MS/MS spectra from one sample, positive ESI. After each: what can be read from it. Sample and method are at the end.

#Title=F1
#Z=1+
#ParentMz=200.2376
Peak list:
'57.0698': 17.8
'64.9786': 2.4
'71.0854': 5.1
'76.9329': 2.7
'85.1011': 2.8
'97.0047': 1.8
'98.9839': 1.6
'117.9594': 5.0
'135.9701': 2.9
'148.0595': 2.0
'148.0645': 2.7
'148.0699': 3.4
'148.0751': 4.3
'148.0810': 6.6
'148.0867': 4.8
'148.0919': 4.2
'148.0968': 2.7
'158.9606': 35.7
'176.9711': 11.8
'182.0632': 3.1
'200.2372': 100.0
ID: The ion is C13H30N+. Retention time: 723 s.

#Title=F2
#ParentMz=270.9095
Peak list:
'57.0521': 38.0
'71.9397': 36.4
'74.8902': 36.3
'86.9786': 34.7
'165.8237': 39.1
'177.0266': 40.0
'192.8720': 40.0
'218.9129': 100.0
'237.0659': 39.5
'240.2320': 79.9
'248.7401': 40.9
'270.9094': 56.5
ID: Reads as inorganic or metal-containing ion. Estimated probability 0.65. Retention time: 761 s.

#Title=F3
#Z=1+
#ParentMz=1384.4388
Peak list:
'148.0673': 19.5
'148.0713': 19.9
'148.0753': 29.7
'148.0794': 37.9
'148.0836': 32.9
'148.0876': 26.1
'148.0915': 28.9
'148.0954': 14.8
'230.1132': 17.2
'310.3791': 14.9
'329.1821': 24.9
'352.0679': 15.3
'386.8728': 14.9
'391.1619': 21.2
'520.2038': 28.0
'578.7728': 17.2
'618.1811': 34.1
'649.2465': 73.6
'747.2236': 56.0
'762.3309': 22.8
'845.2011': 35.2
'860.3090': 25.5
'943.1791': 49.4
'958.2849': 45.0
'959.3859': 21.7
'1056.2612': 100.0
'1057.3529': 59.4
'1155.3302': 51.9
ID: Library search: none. No confident formula. Retention time: 779 s.

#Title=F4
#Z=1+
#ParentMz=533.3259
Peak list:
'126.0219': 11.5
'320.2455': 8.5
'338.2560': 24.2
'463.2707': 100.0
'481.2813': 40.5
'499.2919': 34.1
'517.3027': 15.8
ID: Best ion formula, uncertain: C26H49N2O7S+. Retention time: 813 s.

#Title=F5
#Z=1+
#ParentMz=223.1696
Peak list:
'69.0698': 18.1 C5H9+ loss of C9H14O2
'81.0698': 17.4 C6H9+ loss of C8H14O2
'85.0646': 12.1 C5H9O+ loss of C9H14O
'91.0542': 18.7 C7H7+ loss of C7H16O2
'105.0698': 14.2 C8H9+ loss of C6H14O2
'107.0855': 56.5 C8H11+ loss of C6H12O2
'109.1011': 32.0 C8H13+ loss of C6H10O2
'119.0855': 77.3 C9H11+ loss of C5H12O2
'121.1011': 43.7 C9H13+ loss of C5H10O2
'123.0804': 28.8 C8H11O+ loss of C6H12O
'123.1167': 24.4 C9H15+ loss of C5H8O2
'125.0960': 14.8 C8H13O+ loss of C6H10O
'127.1117': 18.3 C8H15O+ loss of C6H8O
'145.1011': 30.6 C11H13+ loss of C3H10O2
'147.1168': 100.0 C11H15+ loss of C3H8O2
'148.0656': 14.6
'148.0710': 13.8
'148.0756': 26.2
'148.0810': 33.5
'148.0863': 23.9
'148.0913': 23.1
'148.0964': 16.1
'161.1326': 14.4 C12H17+ loss of C2H6O2
'165.1274': 19.2 C11H17O+ loss of C3H6O
'187.1481': 71.0 C14H19+ loss of 2 H2O
'205.1586': 14.7 C14H21O+ loss of H2O
'209.0117': 26.2
'223.1693': 64.1 C14H23O2+ precursor
ID: Ion C14H23O2+, likely [M+H]+ of C14H22O2; structure open. Estimated probability 0.85. Retention time: 867 s.

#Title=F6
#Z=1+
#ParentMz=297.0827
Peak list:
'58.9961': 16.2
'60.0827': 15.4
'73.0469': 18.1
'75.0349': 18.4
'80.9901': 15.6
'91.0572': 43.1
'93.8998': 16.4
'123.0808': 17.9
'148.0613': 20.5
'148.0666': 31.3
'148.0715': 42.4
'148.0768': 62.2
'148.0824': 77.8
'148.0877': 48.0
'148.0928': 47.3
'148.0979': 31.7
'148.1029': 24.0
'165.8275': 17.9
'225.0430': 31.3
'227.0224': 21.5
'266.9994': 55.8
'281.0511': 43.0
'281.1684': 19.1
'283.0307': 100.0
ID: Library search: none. No confident formula. Retention time: 870 s.

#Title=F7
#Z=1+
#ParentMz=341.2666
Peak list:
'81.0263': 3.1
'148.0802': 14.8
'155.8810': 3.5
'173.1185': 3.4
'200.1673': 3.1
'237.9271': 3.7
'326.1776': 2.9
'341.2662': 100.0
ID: The ion is C18H38NaO4+. This ion alone may not settle the call. Retention time: 919 s.

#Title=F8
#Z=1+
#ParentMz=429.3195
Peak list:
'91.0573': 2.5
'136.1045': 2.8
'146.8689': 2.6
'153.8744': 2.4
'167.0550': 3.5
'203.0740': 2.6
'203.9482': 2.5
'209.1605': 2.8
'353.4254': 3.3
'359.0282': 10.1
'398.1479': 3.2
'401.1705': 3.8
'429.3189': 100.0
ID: The ion is C22H46NaO6+. This ion alone may not settle the call. Retention time: 919 s.

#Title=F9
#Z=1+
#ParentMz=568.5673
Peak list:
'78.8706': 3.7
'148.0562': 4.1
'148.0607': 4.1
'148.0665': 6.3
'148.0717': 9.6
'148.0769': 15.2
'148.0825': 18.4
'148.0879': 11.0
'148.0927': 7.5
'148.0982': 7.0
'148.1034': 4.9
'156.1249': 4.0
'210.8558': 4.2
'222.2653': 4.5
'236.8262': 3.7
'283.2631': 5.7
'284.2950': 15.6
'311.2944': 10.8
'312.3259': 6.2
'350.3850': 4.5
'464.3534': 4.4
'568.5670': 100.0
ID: Best ion formula, uncertain: C36H74NO3+. Retention time: 928 s.

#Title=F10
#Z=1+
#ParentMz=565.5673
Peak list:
'76.0179': 4.2
'148.0574': 4.3
'148.0622': 5.7
'148.0670': 8.1
'148.0720': 10.1
'148.0771': 15.9
'148.0824': 19.2
'148.0875': 10.5
'148.0924': 10.5
'148.0972': 6.3
'238.0638': 4.0
'260.8156': 4.6
'281.2953': 26.7 C18H37N2+
'282.2793': 85.3 C18H36NO+
'296.3070': 4.1
'299.3057': 14.9 C18H39N2O+
'309.3267': 26.1 C20H41N2+
'310.3106': 100.0 C20H40NO+
'327.3371': 17.1 C20H43N2O+
'372.0423': 4.1
'399.1716': 4.4
'450.3055': 4.2
'565.5672': 85.0 C36H73N2O2+ precursor
ID: [M+H]+ of C36H72N2O2; probably N-[2-(hexadecanoylamino)ethyl]octadecanamide, CCCCCCCCCCCCCCCCCC(=O)NCCNC(=O)CCCCCCCCCCCCCCC or a near isomer. Estimated probability 0.70. Retention time: 940 s.
Possible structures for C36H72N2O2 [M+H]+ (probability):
N-[2-(hexadecanoylamino)ethyl]octadecanamide, CCCCCCCCCCCCCCCCCC(=O)NCCNC(=O)CCCCCCCCCCCCCCC, p=0.70
not listed, p=0.30

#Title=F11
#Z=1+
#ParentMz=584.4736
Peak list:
'89.0596': 83.7 C4H9O2+
'133.0858': 39.5 C6H13O3+
'133.8888': 29.8
'177.1125': 30.0 C8H17O4+
'191.9552': 24.3
'258.7980': 27.3
'288.1868': 26.2
'348.9876': 25.1
'435.9231': 26.4
'503.2012': 27.6
'553.1669': 25.9
'567.4467': 100.0 C30H63O9+ loss of NH3
'584.4734': 43.5 C30H66NO9+ precursor
ID: Best ion formula, uncertain: C30H66NO9+. Estimated probability 0.51. Retention time: 948 s.
Possible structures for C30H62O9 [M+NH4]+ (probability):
CCCCCCCCCCCCCCOCCOCCOCCOCCOCCOCCOCCOCCO, p=0.43
not listed, p=0.57

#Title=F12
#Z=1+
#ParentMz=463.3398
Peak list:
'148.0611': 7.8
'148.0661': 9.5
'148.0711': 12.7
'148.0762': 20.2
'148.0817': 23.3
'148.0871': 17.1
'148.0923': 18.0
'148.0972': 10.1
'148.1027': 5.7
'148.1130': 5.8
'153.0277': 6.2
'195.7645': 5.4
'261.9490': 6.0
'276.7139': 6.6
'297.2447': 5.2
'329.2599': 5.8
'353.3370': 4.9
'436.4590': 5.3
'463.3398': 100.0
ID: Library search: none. No confident formula. Retention time: 957 s.

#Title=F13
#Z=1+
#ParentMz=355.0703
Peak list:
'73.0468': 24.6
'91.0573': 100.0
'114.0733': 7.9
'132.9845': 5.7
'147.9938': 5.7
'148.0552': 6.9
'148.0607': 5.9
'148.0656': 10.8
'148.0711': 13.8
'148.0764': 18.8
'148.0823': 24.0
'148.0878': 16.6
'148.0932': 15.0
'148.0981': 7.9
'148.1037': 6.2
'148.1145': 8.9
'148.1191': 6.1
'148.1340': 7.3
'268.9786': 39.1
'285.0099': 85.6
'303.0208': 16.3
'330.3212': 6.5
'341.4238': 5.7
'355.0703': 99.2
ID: Reads as siloxane background ion. Estimated probability 0.95. Retention time: 960 s.

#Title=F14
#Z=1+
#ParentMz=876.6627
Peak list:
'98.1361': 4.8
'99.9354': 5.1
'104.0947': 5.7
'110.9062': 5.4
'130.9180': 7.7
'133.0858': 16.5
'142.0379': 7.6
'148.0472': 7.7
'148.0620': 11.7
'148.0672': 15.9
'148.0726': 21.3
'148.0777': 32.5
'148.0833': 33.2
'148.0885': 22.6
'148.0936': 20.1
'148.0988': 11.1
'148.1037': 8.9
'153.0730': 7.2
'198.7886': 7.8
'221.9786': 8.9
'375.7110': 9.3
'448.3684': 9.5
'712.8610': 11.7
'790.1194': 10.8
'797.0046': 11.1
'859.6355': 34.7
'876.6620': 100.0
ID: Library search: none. No confident formula. Neutral losses: NH3 to 859.6355. Low-mass fragments fit 133.0858 C6H13O3+. Commonly read as 133.0858 (polyethylene glycol unit), though other structures fit. Retention time: 973 s.

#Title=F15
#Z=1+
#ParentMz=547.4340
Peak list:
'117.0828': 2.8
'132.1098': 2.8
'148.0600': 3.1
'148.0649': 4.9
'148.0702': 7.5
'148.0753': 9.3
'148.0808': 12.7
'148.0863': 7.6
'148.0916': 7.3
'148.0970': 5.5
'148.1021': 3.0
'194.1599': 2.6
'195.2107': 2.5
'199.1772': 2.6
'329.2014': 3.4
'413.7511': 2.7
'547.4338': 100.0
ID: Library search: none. No confident formula. Retention time: 1028 s.

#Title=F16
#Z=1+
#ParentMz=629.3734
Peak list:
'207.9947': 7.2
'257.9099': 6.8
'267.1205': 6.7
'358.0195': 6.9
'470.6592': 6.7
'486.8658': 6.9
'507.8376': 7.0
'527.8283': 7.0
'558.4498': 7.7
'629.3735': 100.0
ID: The ion is C38H55NaO4P+. This ion alone may not settle the call. Retention time: 1128 s.

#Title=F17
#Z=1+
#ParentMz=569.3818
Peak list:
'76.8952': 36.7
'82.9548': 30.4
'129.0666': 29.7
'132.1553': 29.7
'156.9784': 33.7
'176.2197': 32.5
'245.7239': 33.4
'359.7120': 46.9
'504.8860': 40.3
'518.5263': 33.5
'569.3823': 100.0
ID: The ion is C33H54NaO6+. This ion alone may not settle the call. Some main peaks are unassigned, so the spectrum may be mixed. Retention time: 1135 s.

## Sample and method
Species: Escherichia coli
Instrument: Orbitrap Fusion Lumos
Preparation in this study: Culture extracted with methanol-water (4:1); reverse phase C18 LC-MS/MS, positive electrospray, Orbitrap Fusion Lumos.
Sample metadata: method: C18 reverse phase, positive ESI, Orbitrap Fusion Lumos; extract: methanol-water (4:1); material: bacterial culture; bile acid set: conjugated (TG); strain: BL21(DE3); treatment: taurocholic acid and glycocholic acid; genotype: expressing Bifidobacterium bile salt hydrolase
Study: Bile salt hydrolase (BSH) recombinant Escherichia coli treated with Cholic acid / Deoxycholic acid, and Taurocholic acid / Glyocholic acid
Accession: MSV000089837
